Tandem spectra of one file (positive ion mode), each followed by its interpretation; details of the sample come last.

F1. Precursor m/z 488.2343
447.347 58; 293.123 104 (C12H21O8+); 275.113 50; 257.102 90 (C12H17O6+); 239.092 202 (C12H15O5+); 185.081 25; 183.065 122 (C9H11O4+); 171.065 14; 164.093 50; 157.050 22; 153.055 23; 147.065 131 (C6H11O4+); 146.081 24; 129.055 308 (C6H9O3+); 127.039 35; 111.044 234 (C6H7O2+); 101.060 121 (C5H9O2+); 95.049 14; 85.029 233 (C4H5O2+); 84.081 23; 83.049 166 (C5H7O+); 75.044 999 (C3H7O2+)
Assignment: [M+NH4]+ of C19H34O13; a weak lead is COC1OC(C)C(OC2OC(C)C(O)C(O)C2O)C(OC2OC(C)C(O)C(O)C2O)C1O or something close to it. Class: Organooxygen compounds. RT 1.1 min.

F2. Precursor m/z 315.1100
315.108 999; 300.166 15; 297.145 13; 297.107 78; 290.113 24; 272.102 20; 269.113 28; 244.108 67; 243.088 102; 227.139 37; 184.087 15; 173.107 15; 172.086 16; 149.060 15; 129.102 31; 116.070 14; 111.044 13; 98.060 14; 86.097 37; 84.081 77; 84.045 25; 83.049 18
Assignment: Fragments with one fitting formula: 173.107 C11H13N2+, 129.102 C6H13N2O+, 116.070 C5H10NO2+, 111.044 C6H7O2+, 98.060 C5H8NO+, 86.097 C5H12N+, 84.081 C5H10N+, 84.045 C4H6NO+, 83.049 C5H7O+. RT 2.3 min.

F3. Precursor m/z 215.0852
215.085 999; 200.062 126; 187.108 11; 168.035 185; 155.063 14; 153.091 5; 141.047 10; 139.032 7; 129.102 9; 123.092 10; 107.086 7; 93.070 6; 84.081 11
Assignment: Tentative formulas, best first: C9H15N2O2S+ (76% of fragment height). If right, neutral C9H14N2O2S, [M+H]+. Under C9H15N2O2S+: assigned ions: 155.063 C7H11N2S+, 141.047 C6H9N2S+, 129.102 C6H13N2O+, 123.092 C7H11N2+, 84.081 C5H10N+. RT 2.1 min.

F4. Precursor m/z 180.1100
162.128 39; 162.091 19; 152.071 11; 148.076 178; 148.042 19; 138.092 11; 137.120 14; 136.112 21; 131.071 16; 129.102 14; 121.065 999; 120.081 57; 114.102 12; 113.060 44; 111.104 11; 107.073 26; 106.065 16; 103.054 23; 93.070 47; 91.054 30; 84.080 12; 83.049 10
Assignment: No annotation. RT 1.8 min.

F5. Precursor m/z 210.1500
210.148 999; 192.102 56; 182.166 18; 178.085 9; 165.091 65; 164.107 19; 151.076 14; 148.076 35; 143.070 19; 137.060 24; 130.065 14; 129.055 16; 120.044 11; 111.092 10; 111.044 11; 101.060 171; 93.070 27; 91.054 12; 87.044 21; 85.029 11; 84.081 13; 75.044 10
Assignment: Losses from the precursor: C2H7N to 165.091, C2H6O to 164.107. Fragments with one fitting formula: 165.091 C10H13O2+, 164.107 C10H14NO+, 151.076 C9H11O2+, 137.060 C8H9O2+, 111.044 C6H7O2+, 101.060 C5H9O2+, 93.070 C7H9+, 91.054 C7H7+, 87.044 C4H7O2+, 85.029 C4H5O2+, 84.081 C5H10N+, 75.044 C3H7O2+. RT 2.3 min.

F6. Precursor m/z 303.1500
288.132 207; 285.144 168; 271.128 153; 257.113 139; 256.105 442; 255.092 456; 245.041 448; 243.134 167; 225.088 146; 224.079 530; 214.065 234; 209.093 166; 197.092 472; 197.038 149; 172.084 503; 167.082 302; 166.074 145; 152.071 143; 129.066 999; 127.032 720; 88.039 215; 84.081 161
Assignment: Fragments with one fitting formula: 167.082 C8H11N2O2+, 152.071 C8H10NO2+, 129.066 C5H9N2O2+, 88.039 C3H6NO2+, 84.081 C5H10N+. RT 1.5 min.

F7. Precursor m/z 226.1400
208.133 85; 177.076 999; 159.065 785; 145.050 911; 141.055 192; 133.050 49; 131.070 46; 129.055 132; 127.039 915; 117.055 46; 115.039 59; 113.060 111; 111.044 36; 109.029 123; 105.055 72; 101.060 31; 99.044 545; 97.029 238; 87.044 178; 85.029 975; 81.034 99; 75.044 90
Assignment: Fragments with one fitting formula: 105.055 C4H9O3+, 87.044 C4H7O2+, 75.044 C3H7O2+. RT 1.0 min.

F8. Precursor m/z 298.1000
298.096 41 (C11H16N5O3S+ (precursor)); 281.115 13; 280.191 12; 280.120 27; 262.108 23; 236.128 12; 171.065 17; 163.043 15; 145.032 16; 136.062 999 (C5H6N5+); 129.102 12; 128.071 13; 127.039 25; 122.009 17; 119.994 17; 97.029 34; 88.022 12; 87.044 21; 86.097 12; 85.029 17; 84.081 26; 75.027 13
Assignment: [M+H]+ of C11H15N5O3S; a weak lead is 5'-methylthioadenosine, CSCC1OC(n2cnc3c(N)ncnc32)C(O)C1O or something close to it. RT 2.5 min.

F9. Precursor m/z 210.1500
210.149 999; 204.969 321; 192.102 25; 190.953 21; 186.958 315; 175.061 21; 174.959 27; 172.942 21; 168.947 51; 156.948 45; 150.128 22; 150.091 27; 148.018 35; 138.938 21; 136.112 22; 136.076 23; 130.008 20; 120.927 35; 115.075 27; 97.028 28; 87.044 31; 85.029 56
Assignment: Ion formula probably C12H20NO2+. RT 0.7 min.

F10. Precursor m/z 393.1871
375.157 22; 375.113 35; 361.163 33; 265.118 36; 261.131 184; 194.081 23; 193.097 28; 186.076 127 (C8H12NO4+); 176.092 237 (C7H14NO4+); 168.066 230 (C8H10NO3+); 144.066 254 (C6H10NO3+); 138.055 999 (C7H8NO2+); 129.102 54 (C6H13N2O+); 126.055 179 (C6H8NO2+); 116.071 133 (C5H10NO2+); 109.028 23; 104.071 60 (C4H10NO2+); 98.060 61 (C5H8NO+); 96.045 54 (C5H6NO+); 86.097 36; 84.081 71 (C5H10N+); 84.045 67 (C4H6NO+)
Assignment: Likely formula C16H28N2O9 ([M+H]+, ion C16H29N2O9+). RT 2.5 min.

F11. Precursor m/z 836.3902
701.303 49; 619.295 102 (C25H43N6O12+); 530.245 46; 516.230 188; 476.237 68; 445.194 90 (C18H29N4O9+); 373.173 92 (C15H25N4O7+); 347.192 68 (C14H27N4O6+); 316.150 104 (C13H22N3O6+); 302.134 295 (C12H20N3O6+); 301.139 52 (C13H21N2O6+); 284.124 90 (C12H18N3O5+); 244.129 80 (C10H18N3O4+); 239.103 224 (C11H15N2O4+); 173.092 999 (C7H13N2O3+); 168.066 47 (C8H10NO3+); 144.066 91 (C6H10NO3+); 138.055 186 (C7H8NO2+); 128.071 391 (C6H10NO2+); 126.055 85 (C6H8NO2+); 116.071 69 (C5H10NO2+); 84.045 43 (C4H6NO+)
Assignment: Likely formula C34H57N7O17 ([M+H]+, ion C34H58N7O17+). Class: Carboxylic acids and derivatives. RT 2.4 min.

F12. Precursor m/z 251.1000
251.103 87 (C12H15N2O4+ (precursor)); 234.112 18; 233.129 45; 233.094 22; 219.113 15; 216.066 11; 215.081 38; 206.118 17; 188.070 13; 146.060 999 (C9H8NO+); 129.102 21; 88.039 228 (C3H6NO2+); 86.097 31; 85.029 11; 84.081 49 (C5H10N+)
Assignment: Likely formula C12H14N2O4 ([M+H]+, ion C12H15N2O4+). RT 2.4 min.
Chance of each structure for C12H14N2O4 [M+H]+: 2-acetamido-4-(2-aminophenyl)-4-oxobutanoic acid, CC(=O)NC(CC(=O)c1ccccc1N)C(=O)O, p=13%; other, p=87%

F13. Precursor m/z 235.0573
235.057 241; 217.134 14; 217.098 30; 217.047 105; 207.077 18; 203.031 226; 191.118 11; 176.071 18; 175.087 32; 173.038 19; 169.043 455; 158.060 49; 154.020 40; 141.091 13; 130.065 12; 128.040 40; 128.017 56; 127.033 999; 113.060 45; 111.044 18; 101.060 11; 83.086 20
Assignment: Tentative formulas, best first: C8H15N2O2S2+ (77% of fragment height). If right, neutral C8H14N2O2S2, [M+H]+. Under C8H15N2O2S2+: fragment formulas: 217.047 C8H13N2OS2+, 203.031 C7H11N2OS2+, 169.043 C7H9N2OS+, 128.017 C5H6NOS+, 127.033 C5H7N2S+, 113.060 C6H9O2+. Losses from the precursor: H2O to 217.047, CH4O to 203.031. RT 2.5 min.

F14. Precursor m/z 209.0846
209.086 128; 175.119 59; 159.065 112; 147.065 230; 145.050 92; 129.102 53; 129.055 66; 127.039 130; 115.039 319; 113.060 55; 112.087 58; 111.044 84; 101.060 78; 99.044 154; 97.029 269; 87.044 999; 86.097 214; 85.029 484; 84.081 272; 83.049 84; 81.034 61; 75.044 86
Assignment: Fragments with one fitting formula: 147.065 C6H11O4+, 129.102 C6H13N2O+, 101.060 C5H9O2+, 87.044 C4H7O2+, 75.044 C3H7O2+. RT 0.8 min.

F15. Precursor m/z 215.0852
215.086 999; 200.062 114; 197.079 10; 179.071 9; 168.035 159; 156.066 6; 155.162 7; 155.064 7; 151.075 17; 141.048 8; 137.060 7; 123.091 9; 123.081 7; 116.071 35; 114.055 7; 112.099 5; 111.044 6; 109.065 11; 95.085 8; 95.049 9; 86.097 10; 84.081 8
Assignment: Tentative formulas, best first: C9H15N2O2S+ (82% of fragment height). Under C9H15N2O2S+: fragments: 155.064 C7H11N2S+, 151.075 C9H11O2+, 141.048 C6H9N2S+, 137.060 C8H9O2+, 123.091 C7H11N2+, 123.081 C8H11O+, 116.071 C5H10NO2+, 114.055 C5H8NO2+, 109.065 C7H9O+, 95.085 C7H11+, 95.049 C6H7O+, 86.097 C5H12N+, 84.081 C5H10N+. RT 1.4 min.

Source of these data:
Source given for the study: environmental samples
Mass spectrometer: Q Exactive
Preparation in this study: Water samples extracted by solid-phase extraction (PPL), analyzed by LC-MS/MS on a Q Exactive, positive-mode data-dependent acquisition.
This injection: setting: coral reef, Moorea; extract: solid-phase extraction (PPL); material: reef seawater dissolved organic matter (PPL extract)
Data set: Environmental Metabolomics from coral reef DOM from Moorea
